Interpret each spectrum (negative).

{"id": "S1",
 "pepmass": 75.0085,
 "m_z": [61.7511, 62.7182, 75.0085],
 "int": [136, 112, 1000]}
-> Best ion formula, uncertain: C2H3O3-. This ion alone may not settle the call. Elutes at 7.8 min. Energy setting: 35.

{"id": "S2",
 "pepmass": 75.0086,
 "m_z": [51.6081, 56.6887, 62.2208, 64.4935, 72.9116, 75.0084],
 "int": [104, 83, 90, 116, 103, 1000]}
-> The ion is C2H3O3-. A better scan would help confirm this. Elutes at 7.8 min. Energy setting: 35.

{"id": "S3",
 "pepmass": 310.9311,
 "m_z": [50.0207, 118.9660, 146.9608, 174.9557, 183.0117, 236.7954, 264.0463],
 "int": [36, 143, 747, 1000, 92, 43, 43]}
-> Reads as inorganic or metal-containing ion. Estimated probability 0.80. Elutes at 7.8 min. Energy setting: 35.

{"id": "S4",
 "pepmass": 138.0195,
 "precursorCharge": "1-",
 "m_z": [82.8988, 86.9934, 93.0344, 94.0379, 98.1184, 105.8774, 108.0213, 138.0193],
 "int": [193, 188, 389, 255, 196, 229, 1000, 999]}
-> [M-H]- of C6H5NO3; best candidate, uncertain: 2-nitrophenol, O=[N+]([O-])c1ccccc1O. Elutes at 7.9 min. Energy setting: 35.

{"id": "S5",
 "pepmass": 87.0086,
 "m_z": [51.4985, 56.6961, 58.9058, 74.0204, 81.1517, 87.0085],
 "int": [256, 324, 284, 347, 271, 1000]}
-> The ion is C3H3O3-. May be an in-source fragment. Much of the strong signal is not assigned to this ion. Elutes at 7.7 min. Energy setting: 35.

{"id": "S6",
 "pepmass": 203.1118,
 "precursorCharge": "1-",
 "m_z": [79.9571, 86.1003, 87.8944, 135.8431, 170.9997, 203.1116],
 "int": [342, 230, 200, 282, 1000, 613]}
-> Best ion formula, uncertain: C9H16NO4-. The selected precursor is its M+1 isotope peak. The spectrum may be mixed. Elutes at 7.9 min. Energy setting: 35.

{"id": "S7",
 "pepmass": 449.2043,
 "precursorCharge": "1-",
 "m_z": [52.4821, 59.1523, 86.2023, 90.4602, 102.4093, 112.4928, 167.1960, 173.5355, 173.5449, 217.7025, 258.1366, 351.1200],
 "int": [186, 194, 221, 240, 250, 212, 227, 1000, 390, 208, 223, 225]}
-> The ion is C21H29N4O7-. A better scan would help confirm this. Much of the strong signal is not assigned to this ion. Elutes at 7.9 min. Energy setting: 35.

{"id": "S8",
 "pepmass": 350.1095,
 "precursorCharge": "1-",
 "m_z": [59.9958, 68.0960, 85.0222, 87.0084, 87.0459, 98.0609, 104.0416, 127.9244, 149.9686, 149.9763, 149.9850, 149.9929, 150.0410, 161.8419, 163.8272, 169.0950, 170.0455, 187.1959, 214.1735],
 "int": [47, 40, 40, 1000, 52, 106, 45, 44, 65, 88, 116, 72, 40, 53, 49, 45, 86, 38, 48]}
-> Best ion formula, uncertain: C13H20NO10-. A better scan would help confirm this. Estimated probability 0.72. Elutes at 7.9 min. Energy setting: 35.
Candidates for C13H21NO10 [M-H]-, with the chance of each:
  N-Acetyl-9-O-acetylneuraminic acid, CC(=O)NC1C(O)CC(O)(C(=O)O)OC1C(O)C(O)COC(C)=O 0.26
  7-O-Acetyl-N-acetylneuraminic acid, CC(=O)NC1C(O)CC(O)(C(=O)O)OC1C(OC(C)=O)C(O)CO 0.03
  CC(=O)NC1C(OC(C)=O)CC(O)(C(=O)O)OC1C(O)C(O)CO 0.03
  something else 0.68
Peaks:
  m/z 170.0455 C7H8NO4-
  m/z 149.9686 C2NO7-
  m/z 98.0609 C5H8NO-
  m/z 87.0459 C4H7O2-
  m/z 87.0084 C3H3O3-

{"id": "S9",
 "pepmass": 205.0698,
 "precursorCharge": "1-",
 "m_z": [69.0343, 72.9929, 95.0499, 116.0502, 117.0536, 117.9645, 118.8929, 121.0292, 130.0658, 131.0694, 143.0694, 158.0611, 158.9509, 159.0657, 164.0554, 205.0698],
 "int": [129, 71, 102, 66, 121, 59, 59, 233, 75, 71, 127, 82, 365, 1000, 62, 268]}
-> Best ion formula, uncertain: C11H10NO3-. The selected precursor is its M+1 isotope peak. Elutes at 7.7 min. Energy setting: 35.

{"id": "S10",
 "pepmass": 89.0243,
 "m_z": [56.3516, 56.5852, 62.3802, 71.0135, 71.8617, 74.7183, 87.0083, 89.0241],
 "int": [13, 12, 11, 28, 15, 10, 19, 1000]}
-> The ion is C3H5O3-. A better scan would help confirm this. Elutes at 7.7 min. Energy setting: 35.

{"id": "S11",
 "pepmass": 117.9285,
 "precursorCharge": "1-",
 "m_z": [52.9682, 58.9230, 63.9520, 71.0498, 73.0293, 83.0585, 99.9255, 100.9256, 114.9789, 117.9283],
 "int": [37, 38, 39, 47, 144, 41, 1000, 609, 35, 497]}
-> Reads as inorganic or metal-containing ion. Estimated probability 0.80. Elutes at 7.7 min. Energy setting: 35.

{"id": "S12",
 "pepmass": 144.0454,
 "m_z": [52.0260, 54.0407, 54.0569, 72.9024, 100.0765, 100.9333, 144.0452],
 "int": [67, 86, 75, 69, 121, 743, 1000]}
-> The ion is C9H6NO-. A better scan would help confirm this. Elutes at 7.8 min. Energy setting: 35.

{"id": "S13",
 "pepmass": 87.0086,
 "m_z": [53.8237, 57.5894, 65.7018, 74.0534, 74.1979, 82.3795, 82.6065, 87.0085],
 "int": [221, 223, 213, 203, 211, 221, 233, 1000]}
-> The ion is C3H3O3-. May be an in-source fragment. Much of the strong signal is not assigned to this ion. Elutes at 7.9 min. Energy setting: 35.

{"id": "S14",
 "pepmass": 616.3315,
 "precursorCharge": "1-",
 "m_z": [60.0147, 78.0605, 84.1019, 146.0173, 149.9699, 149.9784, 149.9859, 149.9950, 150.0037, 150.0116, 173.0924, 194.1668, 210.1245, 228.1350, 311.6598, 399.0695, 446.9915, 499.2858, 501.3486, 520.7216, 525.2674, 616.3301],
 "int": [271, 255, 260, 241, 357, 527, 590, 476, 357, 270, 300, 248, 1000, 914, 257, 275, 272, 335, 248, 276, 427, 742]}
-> C26H46N7O10-; most likely C26H47N7O10 as [M-H]-. No structure assigned. Class: Carboxylic acids and derivatives. A better scan would help confirm this. Estimated probability 0.92. Elutes at 7.7 min. Energy setting: 35.
Peaks:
  m/z 616.3301 C26H46N7O10- precursor
  m/z 525.2674 C23H37N6O8- (loss of C3H9NO2)
  m/z 228.1350 C10H18N3O3-
  m/z 210.1245 C10H16N3O2-
  m/z 173.0924 C7H13N2O3-
  m/z 150.0037 C3H4NO6-

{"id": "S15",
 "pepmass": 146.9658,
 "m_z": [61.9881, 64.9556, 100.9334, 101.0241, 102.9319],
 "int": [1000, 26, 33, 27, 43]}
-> Reads as inorganic or metal-containing ion. A better scan would help confirm this. Estimated probability 0.78. The spectrum may be mixed. Elutes at 7.9 min. Energy setting: 35.

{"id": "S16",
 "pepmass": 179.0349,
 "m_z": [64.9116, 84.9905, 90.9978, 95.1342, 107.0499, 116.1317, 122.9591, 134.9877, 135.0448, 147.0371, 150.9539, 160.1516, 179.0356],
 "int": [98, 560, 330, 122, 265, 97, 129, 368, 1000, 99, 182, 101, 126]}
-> C9H7O4-; most likely C9H8O4 as [M-H]-. No structure assigned. Much of the strong signal is not assigned to this ion. Elutes at 7.8 min. Energy setting: 35.

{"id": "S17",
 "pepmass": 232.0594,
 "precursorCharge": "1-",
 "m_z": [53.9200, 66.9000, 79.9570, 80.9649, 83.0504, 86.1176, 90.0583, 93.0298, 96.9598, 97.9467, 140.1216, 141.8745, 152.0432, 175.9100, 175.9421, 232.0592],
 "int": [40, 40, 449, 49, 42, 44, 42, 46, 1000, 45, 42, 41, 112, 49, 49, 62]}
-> Reads as inorganic or metal-containing ion. Estimated probability 0.80. Elutes at 7.9 min. Energy setting: 35.

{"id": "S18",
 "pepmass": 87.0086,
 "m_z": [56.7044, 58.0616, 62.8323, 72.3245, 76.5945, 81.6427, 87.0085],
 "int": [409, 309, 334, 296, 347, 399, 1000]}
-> Best ion formula, uncertain: C3H3O3-. A better scan would help confirm this. Much of the strong signal is not assigned to this ion. Elutes at 7.8 min. Energy setting: 35.

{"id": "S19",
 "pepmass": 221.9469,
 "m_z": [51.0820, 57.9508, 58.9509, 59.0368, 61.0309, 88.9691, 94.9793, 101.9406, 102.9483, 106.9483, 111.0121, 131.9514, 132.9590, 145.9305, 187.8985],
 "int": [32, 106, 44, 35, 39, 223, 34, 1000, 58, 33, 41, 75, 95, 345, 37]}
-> Reads as inorganic or metal-containing ion. Estimated probability 0.80. Elutes at 7.9 min. Energy setting: 35.

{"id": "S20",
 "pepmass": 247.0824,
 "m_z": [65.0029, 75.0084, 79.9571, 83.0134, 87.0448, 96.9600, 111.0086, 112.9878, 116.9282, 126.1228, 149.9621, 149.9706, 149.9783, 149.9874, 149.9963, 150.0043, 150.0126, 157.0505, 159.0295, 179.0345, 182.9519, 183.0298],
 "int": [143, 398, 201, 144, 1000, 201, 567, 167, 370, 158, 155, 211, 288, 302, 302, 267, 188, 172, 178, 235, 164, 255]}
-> C10H15O7-; most likely C10H16O7 as [M-H]-. No structure assigned. Estimated probability 0.72. Elutes at 7.8 min. Energy setting: 35.
Candidates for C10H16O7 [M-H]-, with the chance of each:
  CCOC(=O)CC(O)(CC(=O)OCC)C(=O)O 0.06
  5-ethoxy-3-ethoxycarbonyl-3-hydroxy-5-oxopentanoic acid, CCOC(=O)CC(O)(CC(=O)O)C(=O)OCC 0.04
  something else 0.90
Peaks:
  m/z 183.0298 C8H7O5- (loss of C2H8O2)
  m/z 179.0345 C9H7O4- (loss of CH8O3)
  m/z 159.0295 C6H7O5- (loss of C4H8O2)
  m/z 157.0505 C7H9O4- (loss of C3H6O3)
  m/z 112.9878 C4HO4-
  m/z 111.0086 C5H3O3-
  m/z 87.0448 C4H7O2-
  m/z 83.0134 C4H3O2-
  m/z 75.0084 C2H3O3-
  m/z 65.0029 C4HO-

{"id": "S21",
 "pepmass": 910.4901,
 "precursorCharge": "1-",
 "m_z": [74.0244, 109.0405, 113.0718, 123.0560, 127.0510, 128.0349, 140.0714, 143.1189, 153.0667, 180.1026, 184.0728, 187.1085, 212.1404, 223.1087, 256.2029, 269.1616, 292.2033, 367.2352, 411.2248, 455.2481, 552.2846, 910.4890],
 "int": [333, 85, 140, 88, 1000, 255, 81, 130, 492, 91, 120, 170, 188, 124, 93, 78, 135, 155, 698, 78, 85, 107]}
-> Unassigned. Elutes at 7.9 min. Energy setting: 35.

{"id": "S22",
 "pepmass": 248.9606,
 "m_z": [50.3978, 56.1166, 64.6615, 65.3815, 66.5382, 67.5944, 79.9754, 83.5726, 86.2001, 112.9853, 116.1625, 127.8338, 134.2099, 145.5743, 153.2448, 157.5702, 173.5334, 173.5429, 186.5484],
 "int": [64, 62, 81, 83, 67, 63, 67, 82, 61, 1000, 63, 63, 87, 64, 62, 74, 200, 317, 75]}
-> Reads as inorganic or metal-containing ion. A better scan would help confirm this. Estimated probability 0.78. Elutes at 7.8 min. Energy setting: 35.

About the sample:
Species: Homo sapiens
Instrument: Thermo Fusion Tribrid Orbitrap
Study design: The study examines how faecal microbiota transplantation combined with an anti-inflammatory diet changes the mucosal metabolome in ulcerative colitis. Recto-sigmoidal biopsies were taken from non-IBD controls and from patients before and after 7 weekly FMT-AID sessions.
Treatment: before FMT-AID
Material: colon biopsy
Clinical group: ulcerative colitis
Run details: sample source: Biopsy; chromatography: Reversed phase; ACQUITY UPLC CSH C18 (100 x 1 mm, 1.7 um)
Data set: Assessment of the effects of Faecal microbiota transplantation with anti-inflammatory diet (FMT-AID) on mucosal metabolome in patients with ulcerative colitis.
